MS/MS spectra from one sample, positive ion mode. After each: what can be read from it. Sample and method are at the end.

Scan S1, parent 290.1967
strong (>30%): 127.0758 [C7H11O2+] 169.0864
medium (5-30%): 81.0702 [C6H9+] 95.0858 [C7H11+] 97.0650 [C6H9O+] 99.0444 [C5H7O2+] 101.0600 [C5H9O2+] 109.0652 [C7H9O+] 109.1015 [C8H13+] 111.0443 [C6H7O2+] 115.0757 [C6H11O2+] 121.1014 [C9H13+] 123.0813 123.1173 [C9H15+] 139.1125 [C9H15O+] 167.1070 170.0901 185.1180 [C10H17O3+] 213.0914 227.1280 [C12H19O4+] 231.1014 255.1221
ID: Ion C14H28NO5+, likely [M+NH4]+ of C14H24O5; structure open. Retention 256 s.

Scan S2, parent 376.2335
strong (>30%): 97.0650 [C6H9O+] 113.0599 [C6H9O2+] 360.1400
medium (5-30%): 55.0548 [C4H7+] 59.0497 [C3H7O+] 93.0703 [C7H9+] 95.0857 [C7H11+] 99.0443 [C5H7O2+] 99.0806 [C6H11O+] 101.0599 [C5H9O2+] 109.0651 [C7H9O+] 109.1015 [C8H13+] 111.0808 [C7H11O+] 115.0757 [C6H11O2+] 121.1015 [C9H13+] 123.0810 137.0967 [C9H13O+] 139.1113 [C9H15O+] 153.0916 [C9H13O2+] 155.1071 [C9H15O2+] 157.0864 [C8H13O3+] 169.0867 [C9H13O3+]
ID: Ion C18H34NO7+, likely [M+NH4]+ of C18H30O7; structure open. Retention 258 s.

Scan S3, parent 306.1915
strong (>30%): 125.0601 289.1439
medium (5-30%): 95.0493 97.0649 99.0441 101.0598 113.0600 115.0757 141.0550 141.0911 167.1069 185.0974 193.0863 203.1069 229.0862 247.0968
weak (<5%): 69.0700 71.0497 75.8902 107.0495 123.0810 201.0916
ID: The ion is C14H28NO6+. A better scan would help confirm this. Some main peaks are unassigned, so the spectrum may be mixed. Retention 259 s.

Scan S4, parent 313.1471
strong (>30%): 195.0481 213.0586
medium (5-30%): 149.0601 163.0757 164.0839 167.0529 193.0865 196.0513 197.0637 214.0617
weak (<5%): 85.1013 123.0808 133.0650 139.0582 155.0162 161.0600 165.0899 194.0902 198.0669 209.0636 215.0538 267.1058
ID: Ranked ion formulas (unconfirmed): C16H25O4S+, score 0.66. Assuming C16H25O4S+: fragments: 213.0586 C10H13O3S+, 197.0637 C10H13O2S+, 195.0481 C10H11O2S+, 193.0865 C11H13O3+, 167.0529 C9H11OS+, 163.0757 C10H11O2+, 149.0601 C9H9O2+. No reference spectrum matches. Retention 260 s.

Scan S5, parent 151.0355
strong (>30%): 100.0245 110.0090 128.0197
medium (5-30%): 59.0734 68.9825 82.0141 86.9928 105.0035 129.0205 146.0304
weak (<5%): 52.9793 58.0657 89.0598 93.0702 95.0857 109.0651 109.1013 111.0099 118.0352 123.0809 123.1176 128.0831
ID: Probably not a sample metabolite as such: magnesium adduct ion, MgC5H7N2O2+. Retention 260 s.

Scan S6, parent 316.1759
strong (>30%): 109.0651 [C7H9O+] 111.0443 [C6H7O2+] 149.0602 [C9H9O2+]
medium (5-30%): 55.0547 [C4H7+] 74.0968 79.0546 [C6H7+] 81.0702 [C6H9+] 93.0702 [C7H9+] 95.0858 [C7H11+] 97.0650 [C6H9O+] 99.0443 [C5H7O2+] 101.0599 [C5H9O2+] 105.0338 [C7H5O+] 107.0861 [C8H11+] 109.1014 [C8H13+] 111.0810 [C7H11O+] 113.0599 [C6H9O2+] 121.1015 [C9H13+] 123.0808 125.0602 [C7H9O2+] 150.0636 169.0862 [C9H13O3+]
ID: Ion C15H26NO6+, likely [M+NH4]+ of C15H22O6; structure open. Retention 262 s.

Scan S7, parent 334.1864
strong (>30%): 97.0651 [C6H9O+] 101.0598 [C5H9O2+] 109.0653 [C7H9O+] 113.0600 [C6H9O2+] 115.0757 [C6H11O2+] 123.0810 289.1071
medium (5-30%): 69.0703 [C5H9+] 81.0704 [C6H9+] 95.0495 [C6H7O+] 95.0856 [C7H11+] 99.0443 [C5H7O2+] 111.0443 [C6H7O2+] 111.0806 [C7H11O+] 125.0597 [C7H9O2+] 127.0764 [C7H11O2+] 131.0708 [C6H11O3+] 137.0963 [C9H13O+] 149.0599 [C9H9O2+] 150.0634 163.1121 [C11H15O+] 169.0864 [C9H13O3+]
ID: Ion C15H28NO7+, likely [M+NH4]+ of C15H24O7; structure open. Retention 262 s.
Chance of each structure for C15H24O7 [M+NH4]+: CC1(C)OCC(C2OC(C)(C)OC2C2OC(C)(C)OC2=O)O1 0.11; none of these 0.89

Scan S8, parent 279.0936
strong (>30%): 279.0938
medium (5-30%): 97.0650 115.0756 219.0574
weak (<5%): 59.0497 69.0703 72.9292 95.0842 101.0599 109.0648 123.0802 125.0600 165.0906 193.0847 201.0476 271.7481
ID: The ion is C18H16OP+. Retention 262 s.

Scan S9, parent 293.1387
strong (>30%): 127.0393 [C6H7O3+] 219.0655 [C12H11O4+] 261.1126 [C15H17O4+]
medium (5-30%): 99.0445 [C5H7O2+] 123.0805 262.1161
weak (<5%): 69.0341 86.9163 97.0650 101.0600 111.0806 115.0756 123.1178 128.0426 131.0705 139.0758 169.0858 171.1382 191.0716 193.1222 223.8546
ID: Best ion formula, uncertain: C16H21O5+. Retention 262 s.

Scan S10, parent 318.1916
strong (>30%): 69.0703 [C5H9+] 97.0650 [C6H9O+] 99.0442 [C5H7O2+] 101.0601 [C5H9O2+] 111.0808 [C7H11O+] 113.0601 [C6H9O2+] 123.0808
medium (5-30%): 55.0548 [C4H7+] 57.0341 [C3H5O+] 59.0497 [C3H7O+] 67.0547 [C5H7+] 81.0702 [C6H9+] 83.0856 [C6H11+] 85.0650 [C5H9O+] 95.0495 [C6H7O+] 95.0858 [C7H11+] 99.0807 [C6H11O+] 109.0652 [C7H9O+] 109.1016 [C8H13+] 115.0756 [C6H11O2+] 121.1013 [C9H13+] 137.0966 [C9H13O+]
ID: Ion C15H28NO6+, likely [M+NH4]+ of C15H24O6; structure open. Retention 264 s.

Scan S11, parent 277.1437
strong (>30%): 277.1438 [C16H21O4+ precursor]
medium (5-30%): 97.0649 [C6H9O+] 107.9671 115.0757 [C6H11O2+]
weak (<5%): 55.0547 [C4H7+] 57.0340 [C3H5O+] 95.0858 [C7H11+] 99.0805 [C6H11O+] 101.0598 [C5H9O2+] 109.1009 [C8H13+] 111.0442 [C6H7O2+] 111.0810 [C7H11O+] 121.1016 [C9H13+] 123.0806 125.0599 [C7H9O2+] 125.0965 [C8H13O+] 139.0762 [C8H11O2+] 165.0916 [C10H13O2+] 171.1384 183.1022 [C10H15O3+] 189.0916 [C12H13O2+] 248.1651
ID: Best ion formula, uncertain: C16H21O4+. Retention 265 s.

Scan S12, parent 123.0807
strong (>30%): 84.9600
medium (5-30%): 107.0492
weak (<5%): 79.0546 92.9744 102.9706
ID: Best ion formula, uncertain: C8H11O+. A better scan would help confirm this. Some main peaks are unassigned, so the spectrum may be mixed. Retention 268 s.

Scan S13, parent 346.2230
strong (>30%): 97.0650 [C6H9O+] 99.0445 [C5H7O2+] 101.0599 [C5H9O2+] 113.0597 [C6H9O2+] 123.0807 127.0215 330.1650
medium (5-30%): 55.0547 [C4H7+] 59.0497 [C3H7O+] 74.0970 99.0806 [C6H11O+] 109.0648 [C7H9O+] 111.0807 [C7H11O+] 115.0762 [C6H11O2+] 119.0864 [C9H11+] 124.0844 125.0965 [C8H13O+] 137.0964 [C9H13O+] 149.0595 [C9H9O2+] 155.0165 197.0643 337.7177
ID: Ion C17H32NO6+, likely [M+NH4]+ of C17H28O6; structure open. A better scan would help confirm this. Retention 268 s.

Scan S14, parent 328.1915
strong (>30%): 300.1961 [C19H26NO2+] 328.1909 [C20H26NO3+ precursor]
medium (5-30%): 70.0657 [C4H8N+] 74.0968 [C4H12N+] 97.0649 [C6H9O+] 99.0445 [C5H7O2+] 101.0600 [C5H9O2+] 107.9673 109.0648 [C7H9O+] 111.0804 [C7H11O+] 121.1016 [C9H13+] 123.0421 123.0806 137.0583 137.0967 [C9H13O+] 183.0635 197.0787 201.0907 [C13H13O2+] 243.1384 [C16H19O2+] 255.1205 300.1628 301.2000
ID: The ion is C20H26NO3+. A better scan would help confirm this. Retention 269 s.

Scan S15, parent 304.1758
strong (>30%): 113.0601 [C6H9O2+] 114.0634
medium (5-30%): 59.0496 [C3H7O+] 69.0701 [C5H9+] 71.0495 [C4H7O+] 97.0650 [C6H9O+] 99.0440 [C5H7O2+] 101.0597 [C5H9O2+] 107.9669 115.0653 115.0756 [C6H11O2+] 123.0806 125.0601 [C7H9O2+] 164.0845 169.0856 [C9H13O3+] 169.1217
weak (<5%): 69.0336 [C4H5O+] 80.0918 95.0490 [C6H7O+] 131.9352
ID: Likely C=C(C)C(=O)OCCOCCOCCOC(=O)C(=C)C (C14H22O6, [M+NH4]+). Retention 270 s.
Chance of each structure for C14H22O6 [M+NH4]+: C=C(C)C(=O)OCCOCCOCCOC(=O)C(=C)C 0.72; none of these 0.28

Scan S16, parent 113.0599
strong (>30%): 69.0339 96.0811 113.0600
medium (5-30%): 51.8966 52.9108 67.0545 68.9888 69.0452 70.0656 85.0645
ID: Neutral losses: CO to 85.0645, CH2O2 to 67.0545. By mass alone: 69.0452 C3H5N2+, 69.0339 C4H5O+, 67.0545 C5H7+. No confident formula. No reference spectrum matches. Retention 271 s.

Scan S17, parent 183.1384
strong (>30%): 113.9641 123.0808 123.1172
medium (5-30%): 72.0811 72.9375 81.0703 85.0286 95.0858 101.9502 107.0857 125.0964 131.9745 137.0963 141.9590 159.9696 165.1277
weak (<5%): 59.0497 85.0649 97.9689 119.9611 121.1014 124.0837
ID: Ion C11H19O2+, likely [M+H]+ of C11H18O2; structure open. Some main peaks are unassigned, so the spectrum may be mixed. Retention 271 s.

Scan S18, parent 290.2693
strong (>30%): 169.0864 242.2482 [C15H32NO+] 290.2694 [C16H36NO3+ precursor]
medium (5-30%): 74.0604 [C3H8NO+] 95.0856 [C7H11+] 97.0651 [C6H9O+] 101.0600 [C5H9O2+] 109.0650 [C7H9O+] 111.0441 121.1017 [C9H13+] 122.0816 [C4H12NO3+] 123.0808 127.0757 [C7H11O2+] 227.1277
weak (<5%): 58.0656 [C3H8N+] 88.0759 [C4H10NO+] 99.0441 [C5H7O2+] 118.0867 [C5H12NO2+] 139.1120 [C9H15O+] 167.1071 185.1170 243.2512
ID: Ion C16H36NO3+, likely [M+H]+ of C16H35NO3; structure open. Retention 272 s.
Chance of each structure for C16H35NO3 [M+H]+: N,N-bis(2-hydroxyethyl)dodecan-1-amine oxide, CCCCCCCCCCCC[N+]([O-])(CCO)CCO 0.21; none of these 0.79

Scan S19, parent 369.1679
strong (>30%): 188.0812 [C10H13NaO2+•] 204.0763 [C10H13NaO3+•] 205.0832 [C10H14NaO3+] 369.1681 [C20H26NaO5+ precursor]
medium (5-30%): 161.0212 [C7H6NaO3+] 163.0368 [C7H8NaO3+] 189.0528 [C9H10NaO3+] 189.0845 206.0880
weak (<5%): 80.0236 97.0649 99.0051 123.0805 137.0953 148.0861 161.0583 162.0263 169.0868 203.0686 [C10H12NaO3+]
ID: Ion C20H26NaO5+, likely [M+Na]+ of C20H26O5; structure open. Retention 272 s.

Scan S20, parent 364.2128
strong (>30%): 141.0552 [C7H9O3+] 287.1284 [C17H19O4+]
medium (5-30%): 137.0966 [C9H13O+] 142.0585 165.0916 [C10H13O2+] 183.1023 [C10H15O3+] 184.1057 259.1336 [C16H19O3+] 288.1315
weak (<5%): 97.0651 101.0602 109.1016 115.0756 123.0446 [C7H7O2+] 123.0809 125.0601 135.0808 166.0951 243.1025 245.0816 263.0938 329.1754
ID: Ion C20H30NO5+, likely [M+NH4]+ of C20H26O5; structure open. Retention 273 s.

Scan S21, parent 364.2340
strong (>30%): 97.0649 [C6H9O+] 141.0552 [C7H9O3+] 217.1234 [C14H17O2+] 245.1178 259.1338
medium (5-30%): 99.0443 [C5H7O2+] 101.0598 [C5H9O2+] 109.0649 [C7H9O+] 111.0442 [C6H7O2+] 111.0808 [C7H11O+] 113.0603 [C6H9O2+] 115.0758 [C6H11O2+] 123.0808 125.0604 [C7H9O2+] 139.0760 [C8H11O2+] 165.0914 [C10H13O2+] 169.0867 [C9H13O3+] 183.1022 [C10H15O3+] 203.0712 245.0802 287.1278 329.1762
ID: Best ion formula, uncertain: C17H34NO7+. A better scan would help confirm this. Retention 275 s.

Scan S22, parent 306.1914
strong (>30%): 95.0858 [C7H11+] 111.0807 [C7H11O+] 139.0759 [C8H11O2+] 187.0759 205.0864
medium (5-30%): 67.0547 [C5H7+] 96.0890 97.0651 [C6H9O+] 101.0601 [C5H9O2+] 113.0602 [C6H9O2+] 140.0792 177.0916 [C11H13O2+] 203.1073 [C13H15O2+] 206.0896 217.1230 [C14H17O2+] 219.1390 245.1174 247.1336 261.1490 262.1195 263.1278 264.1313
ID: Ion C14H28NO6+, likely [M+NH4]+ of C14H24O6; structure open. A better scan would help confirm this. Retention 281 s.

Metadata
Species: Homo sapiens
MS platform: Q Exactive
This injection: method: C18 LC-MS/MS positive mode DDA, Q Exactive; material: tooth crown (enamel and dentin); treatment: peroxymonosulfate bleaching
Dataset: phase 3 300 human teeth samples
Accession: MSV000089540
